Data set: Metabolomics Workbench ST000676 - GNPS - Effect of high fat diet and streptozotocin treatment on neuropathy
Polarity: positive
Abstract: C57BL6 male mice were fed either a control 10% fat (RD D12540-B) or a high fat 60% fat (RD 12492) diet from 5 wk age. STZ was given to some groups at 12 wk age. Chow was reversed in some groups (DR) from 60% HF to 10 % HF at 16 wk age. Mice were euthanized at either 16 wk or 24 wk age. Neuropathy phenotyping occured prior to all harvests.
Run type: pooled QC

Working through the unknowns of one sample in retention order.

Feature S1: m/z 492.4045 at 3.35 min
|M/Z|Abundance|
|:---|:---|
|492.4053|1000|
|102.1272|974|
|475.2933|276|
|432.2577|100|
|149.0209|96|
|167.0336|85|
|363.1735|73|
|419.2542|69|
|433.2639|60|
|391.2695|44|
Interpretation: Tentative composition C30H54NO4+. A better scan would help confirm this. Confidence 0.79.
Peak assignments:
  167.0336 C8H7O4+
  492.4053 precursor

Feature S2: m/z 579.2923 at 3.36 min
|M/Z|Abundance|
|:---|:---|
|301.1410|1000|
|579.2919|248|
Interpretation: Tentative composition C32H44NaO8+. Confidence 0.90.
Peak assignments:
  301.1410 C16H22NaO4+
  579.2919 precursor

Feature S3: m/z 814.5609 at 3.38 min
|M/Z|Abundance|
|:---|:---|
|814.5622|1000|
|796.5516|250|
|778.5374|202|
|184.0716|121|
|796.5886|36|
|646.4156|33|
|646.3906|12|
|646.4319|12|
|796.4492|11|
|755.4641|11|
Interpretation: Tentative composition C44H81NO10P+. A better scan would help confirm this. Confidence 0.72.
Peak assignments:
  778.5374 C44H77NO8P+ (loss of 2 H2O)
  796.5516 C44H79NO9P+ (loss of H2O)
  814.5622 precursor

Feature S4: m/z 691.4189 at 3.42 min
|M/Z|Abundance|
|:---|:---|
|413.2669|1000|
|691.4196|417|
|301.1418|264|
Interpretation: The ion is C40H60NaO8+. A better scan would help confirm this. Confidence 0.93.

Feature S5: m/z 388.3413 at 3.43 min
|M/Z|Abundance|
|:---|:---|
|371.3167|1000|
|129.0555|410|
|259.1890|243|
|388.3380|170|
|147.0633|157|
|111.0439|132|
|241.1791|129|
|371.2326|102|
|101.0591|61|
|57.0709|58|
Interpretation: [M+NH4]+ of C22H42O4, probably Di(2-ethylhexyl) adipate, CCCCC(CC)COC(=O)CCCCC(=O)OCC(CC)CCCC. Confidence 0.84.
Peak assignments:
  101.0591 C5H9O2+
  111.0439 C6H7O2+
  129.0555 C6H9O3+
  259.1890 C14H27O4+ (piece *OC(=O)CCCCC(=O)OCC(CC)CCCC)
  371.3167 C22H43O4+ (loss of NH3)
  388.3380 precursor
Candidates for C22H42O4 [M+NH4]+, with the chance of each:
  Di(2-ethylhexyl) adipate, CCCCC(CC)COC(=O)CCCCC(=O)OCC(CC)CCCC (0.84)
  Dioctyl adipate, CCCCCCCCOC(=O)CCCCC(=O)OCCCCCCCC (0.07)
  other (0.09)

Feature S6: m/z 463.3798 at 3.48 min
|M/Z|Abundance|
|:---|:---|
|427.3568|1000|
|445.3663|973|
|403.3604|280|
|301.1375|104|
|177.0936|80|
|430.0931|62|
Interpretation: Losses from the precursor: 2 H2O to 427.3568. Ranked ion formulas (unconfirmed): C29H51O4+, score 0.90. Top candidate: [M+H]+ of C29H50O4. Under C29H51O4+: main product ions: 445.3663 C29H49O3+, 427.3568 C29H47O2+. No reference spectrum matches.

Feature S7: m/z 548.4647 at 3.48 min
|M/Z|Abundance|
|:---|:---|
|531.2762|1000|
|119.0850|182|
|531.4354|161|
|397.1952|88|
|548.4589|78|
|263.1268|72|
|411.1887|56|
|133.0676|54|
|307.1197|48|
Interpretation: Losses from the precursor: NH3 to 531.4354. By mass alone: 119.0850 C9H11+. Formula: undetermined. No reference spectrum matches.

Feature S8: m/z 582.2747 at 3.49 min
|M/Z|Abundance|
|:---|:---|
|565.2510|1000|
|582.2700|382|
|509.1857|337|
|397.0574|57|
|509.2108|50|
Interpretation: Tentative composition C29H46NO7P2+. Confidence 0.59.
Peak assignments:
  509.1857 C25H35O7P2+ (loss of C4H11N)
  565.2510 C29H43O7P2+ (loss of NH3)
  582.2700 precursor

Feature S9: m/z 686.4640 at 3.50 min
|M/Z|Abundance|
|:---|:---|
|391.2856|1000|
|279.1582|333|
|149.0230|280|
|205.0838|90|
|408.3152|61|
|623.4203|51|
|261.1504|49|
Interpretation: Tentative composition C40H64NO8+. This ion alone may not settle the call. Confidence 0.86.
Peak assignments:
  149.0230 C8H5O3+
  279.1582 C16H23O4+
  391.2856 C24H39O4+

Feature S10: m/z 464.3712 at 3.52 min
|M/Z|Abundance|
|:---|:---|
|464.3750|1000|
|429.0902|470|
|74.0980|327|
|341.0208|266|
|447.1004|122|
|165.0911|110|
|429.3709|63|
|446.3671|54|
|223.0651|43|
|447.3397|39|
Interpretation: Reads as siloxane background ion. Confidence 0.95.

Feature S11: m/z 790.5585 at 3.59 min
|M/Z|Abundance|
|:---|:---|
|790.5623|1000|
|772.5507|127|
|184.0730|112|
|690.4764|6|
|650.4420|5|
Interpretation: Tentative composition C42H81NO10P+. Confidence 0.90.
Peak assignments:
  184.0730 C5H15NO4P+
  650.4420 C33H65NO9P+
  772.5507 C42H79NO9P+ (loss of H2O)
  790.5623 precursor

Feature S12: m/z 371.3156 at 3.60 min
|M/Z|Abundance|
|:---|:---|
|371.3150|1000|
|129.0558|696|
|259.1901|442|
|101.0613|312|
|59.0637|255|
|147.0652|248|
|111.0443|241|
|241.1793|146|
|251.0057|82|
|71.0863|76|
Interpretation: The ion is C22H43O4+. A better scan would help confirm this.

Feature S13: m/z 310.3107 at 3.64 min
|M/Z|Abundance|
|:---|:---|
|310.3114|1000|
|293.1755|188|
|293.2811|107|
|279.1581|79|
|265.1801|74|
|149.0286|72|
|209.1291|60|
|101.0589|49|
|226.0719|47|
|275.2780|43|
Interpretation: Tentative composition C20H40NO+.

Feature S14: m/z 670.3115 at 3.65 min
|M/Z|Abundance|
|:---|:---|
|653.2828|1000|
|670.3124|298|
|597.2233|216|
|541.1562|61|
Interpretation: Losses from the precursor: NH3 to 653.2828. Ranked ion formulas (unconfirmed): C36H45N3NaO8+, score 0.17; C36H43F3N3O6+, score 0.11; C37H47F2NO6P+, score 0.10. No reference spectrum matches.

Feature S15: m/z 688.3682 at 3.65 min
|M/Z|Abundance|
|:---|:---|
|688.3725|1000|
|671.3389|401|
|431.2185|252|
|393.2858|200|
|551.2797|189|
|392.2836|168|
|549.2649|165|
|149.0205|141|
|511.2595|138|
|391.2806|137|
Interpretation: Losses from the precursor: NH3 to 671.3389. Formula: undetermined. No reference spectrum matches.

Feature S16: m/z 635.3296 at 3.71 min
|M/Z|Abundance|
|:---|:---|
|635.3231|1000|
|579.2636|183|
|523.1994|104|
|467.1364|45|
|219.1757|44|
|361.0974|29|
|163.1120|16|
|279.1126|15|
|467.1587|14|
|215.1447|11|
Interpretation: Losses from the precursor: C4H8 to 579.2636. By mass alone: 163.1120 C11H15O+. Formula: undetermined. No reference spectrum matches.

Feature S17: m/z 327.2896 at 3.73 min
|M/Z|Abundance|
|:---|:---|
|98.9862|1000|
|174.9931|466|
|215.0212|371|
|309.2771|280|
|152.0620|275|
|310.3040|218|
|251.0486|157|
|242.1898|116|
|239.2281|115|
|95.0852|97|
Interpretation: Losses from the precursor: H2O to 309.2771. By mass alone: 95.0852 C7H11+. Formula: undetermined. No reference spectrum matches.

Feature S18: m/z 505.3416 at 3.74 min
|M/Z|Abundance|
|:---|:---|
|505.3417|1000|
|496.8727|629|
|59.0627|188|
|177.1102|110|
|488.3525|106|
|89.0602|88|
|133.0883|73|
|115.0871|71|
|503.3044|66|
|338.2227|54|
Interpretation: By mass alone: 115.0871 C5H11N2O+, 89.0602 C4H9O2+. Formula: undetermined. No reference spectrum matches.

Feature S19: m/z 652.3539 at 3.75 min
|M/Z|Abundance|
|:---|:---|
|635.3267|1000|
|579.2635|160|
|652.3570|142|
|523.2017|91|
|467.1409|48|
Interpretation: Tentative composition C34H56NO7P2+. Confidence 0.57.
Peak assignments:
  467.1409 C22H29O7P2+
  523.2017 C26H37O7P2+
  579.2635 C30H45O7P2+ (loss of C4H11N)
  635.3267 C34H53O7P2+ (loss of NH3)
  652.3570 precursor

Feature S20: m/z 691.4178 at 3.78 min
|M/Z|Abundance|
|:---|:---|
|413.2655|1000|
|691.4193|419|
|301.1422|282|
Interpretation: Tentative composition C40H60NaO8+. Confidence 0.84.
Peak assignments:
  413.2655 C24H38NaO4+
  691.4193 precursor

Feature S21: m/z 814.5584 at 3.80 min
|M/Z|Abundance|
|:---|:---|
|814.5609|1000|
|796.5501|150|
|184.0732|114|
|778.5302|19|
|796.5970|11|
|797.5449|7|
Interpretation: Tentative composition C44H81NO10P+. Likely class: Glycerophospholipids. Confidence 0.83.
Peak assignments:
  184.0732 C5H15NO4P+
  796.5501 C44H79NO9P+ (loss of H2O)
  814.5609 precursor

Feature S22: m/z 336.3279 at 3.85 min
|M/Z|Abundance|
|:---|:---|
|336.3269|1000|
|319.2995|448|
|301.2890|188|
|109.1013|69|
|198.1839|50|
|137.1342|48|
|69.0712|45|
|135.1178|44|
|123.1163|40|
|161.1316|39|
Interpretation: The ion is C22H42NO+. A better scan would help confirm this. Confidence 0.98.
Peak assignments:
  109.1013 C8H13+
  123.1163 C9H15+
  135.1178 C10H15+
  161.1316 C12H17+
  301.2890 C22H37+ (loss of H2O + NH3)
  319.2995 C22H39O+ (loss of NH3)
  336.3269 precursor

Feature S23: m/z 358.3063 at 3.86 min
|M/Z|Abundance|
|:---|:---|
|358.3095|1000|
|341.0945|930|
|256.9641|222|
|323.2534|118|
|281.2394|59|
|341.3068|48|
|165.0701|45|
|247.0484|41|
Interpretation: Tentative composition C22H41NNaO+. This ion alone may not settle the call.

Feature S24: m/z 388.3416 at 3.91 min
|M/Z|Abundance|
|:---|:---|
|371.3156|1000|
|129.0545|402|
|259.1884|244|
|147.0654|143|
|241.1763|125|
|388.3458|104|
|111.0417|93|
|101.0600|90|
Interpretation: [M+NH4]+ of C22H42O4, probably Di(2-ethylhexyl) adipate, CCCCC(CC)COC(=O)CCCCC(=O)OCC(CC)CCCC. Likely class: Fatty Acyls. Confidence 0.85.
Peak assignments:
  101.0600 C5H9O2+
  129.0545 C6H9O3+
  147.0654 C6H11O4+
  371.3156 C22H43O4+ (loss of NH3)
  388.3458 precursor
Candidates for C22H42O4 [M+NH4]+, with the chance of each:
  Di(2-ethylhexyl) adipate, CCCCC(CC)COC(=O)CCCCC(=O)OCC(CC)CCCC (0.85)
  Dioctyl adipate, CCCCCCCCOC(=O)CCCCC(=O)OCCCCCCCC (0.07)
  other (0.08)

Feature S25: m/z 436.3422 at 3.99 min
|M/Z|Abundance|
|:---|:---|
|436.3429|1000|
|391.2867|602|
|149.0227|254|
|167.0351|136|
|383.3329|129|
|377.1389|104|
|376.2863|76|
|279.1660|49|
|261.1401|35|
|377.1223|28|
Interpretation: Tentative composition C26H46NO4+. The call may need more than this one scan.

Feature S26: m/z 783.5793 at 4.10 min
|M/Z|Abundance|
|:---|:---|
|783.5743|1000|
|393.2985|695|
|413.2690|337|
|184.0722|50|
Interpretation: Ion C46H80NaO8+, likely [M+Na]+ of C46H80O8; structure open. Confidence 0.83.
Peak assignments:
  413.2690 C26H37O4+
  783.5743 precursor

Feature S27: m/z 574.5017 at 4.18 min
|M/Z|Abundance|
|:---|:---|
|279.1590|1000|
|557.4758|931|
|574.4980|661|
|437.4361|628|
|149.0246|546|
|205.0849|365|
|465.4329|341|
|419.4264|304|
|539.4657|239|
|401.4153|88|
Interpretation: Losses from the precursor: NH3 to 557.4758, H2O + NH3 to 539.4657. Ranked ion formulas (unconfirmed): C33H68NO6+, score 0.56. Top candidate: [M+NH4]+ of C33H64O6. Under C33H68NO6+: main product ions: 557.4758 C33H65O6+, 539.4657 C33H63O5+, 437.4361 C29H57O2+. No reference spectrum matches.

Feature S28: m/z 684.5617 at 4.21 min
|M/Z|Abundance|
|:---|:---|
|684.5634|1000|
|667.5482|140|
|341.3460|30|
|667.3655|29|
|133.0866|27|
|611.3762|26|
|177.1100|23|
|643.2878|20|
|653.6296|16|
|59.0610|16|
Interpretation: Tentative composition C36H78NO10+. A better scan would help confirm this.

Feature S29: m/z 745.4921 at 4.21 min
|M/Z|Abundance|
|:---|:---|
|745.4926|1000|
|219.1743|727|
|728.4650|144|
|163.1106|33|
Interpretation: [M+NH4]+ of C44H61N3O6; best candidate, uncertain: CC(C)(C)c1cc(Cn2c(=O)n(Cc3cc(C(C)(C)C)c(O)c(C(C)(C)C)c3)c(=O)n(Cc3cc(C(C)(C)C)c(O)c(C(C)(C)C)c3)c2=O)ccc1O. Likely class: Benzene and substituted derivatives. Confidence 0.67.
Peak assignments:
  219.1743 C15H23O+
  728.4650 C44H62N3O6+ (loss of NH3)
  745.4926 precursor
Candidates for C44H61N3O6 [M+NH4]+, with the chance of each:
  CC(C)(C)c1cc(Cn2c(=O)n(Cc3cc(C(C)(C)C)c(O)c(C(C)(C)C)c3)c(=O)n(Cc3cc(C(C)(C)C)c(O)c(C(C)(C)C)c3)c2=O)ccc1O (0.67)
  other (0.33)

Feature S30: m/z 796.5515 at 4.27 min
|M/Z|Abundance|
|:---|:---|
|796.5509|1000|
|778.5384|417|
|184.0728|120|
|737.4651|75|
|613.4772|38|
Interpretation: Tentative composition C44H79NO9P+. Confidence 0.58.
Peak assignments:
  184.0728 C5H15NO4P+
  778.5384 C44H77NO8P+ (loss of H2O)
  796.5509 precursor

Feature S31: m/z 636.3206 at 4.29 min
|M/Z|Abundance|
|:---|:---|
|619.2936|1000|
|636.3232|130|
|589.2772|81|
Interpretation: Losses from the precursor: NH3 to 619.2936. Ranked ion formulas (unconfirmed): C36H46NO9+, score 0.16. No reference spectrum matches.

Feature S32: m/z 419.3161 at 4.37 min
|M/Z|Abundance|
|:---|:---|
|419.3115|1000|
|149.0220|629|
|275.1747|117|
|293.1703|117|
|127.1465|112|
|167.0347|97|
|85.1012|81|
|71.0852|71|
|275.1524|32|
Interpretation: By mass alone: 85.1012 C6H13+, 71.0852 C5H11+. Formula: undetermined. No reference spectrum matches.

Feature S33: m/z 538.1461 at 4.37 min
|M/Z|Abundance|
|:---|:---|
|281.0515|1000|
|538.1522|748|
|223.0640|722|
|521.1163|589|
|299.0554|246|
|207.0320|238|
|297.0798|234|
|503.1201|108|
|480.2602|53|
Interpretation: Reads as siloxane background ion. Confidence 0.95.

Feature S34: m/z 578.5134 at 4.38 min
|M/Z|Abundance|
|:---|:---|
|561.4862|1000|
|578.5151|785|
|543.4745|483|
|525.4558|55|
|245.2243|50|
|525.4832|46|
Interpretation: Tentative composition C36H68NO4+. A better scan would help confirm this. Confidence 0.71.
Peak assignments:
  543.4745 C36H63O3+ (loss of H2O + NH3)
  561.4862 C36H65O4+ (loss of NH3)
  578.5151 precursor
Candidates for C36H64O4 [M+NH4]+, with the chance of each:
  CCCCCCC1C=CC(CCCCCCCC(=O)O)C(C=CCCCCCCCC(=O)O)C1CCCCCC (0.21)
  CCCCCC=CCC1C(CCCCCC)C=CC(CCCCCCCC(=O)O)C1CCCCCCCC(=O)O (0.08)
  CCCCCC1C=CC(CCCCCCCCC(=O)O)C(C=CCCCCCCCCC(=O)O)C1CCCCC (0.05)
  other (0.66)
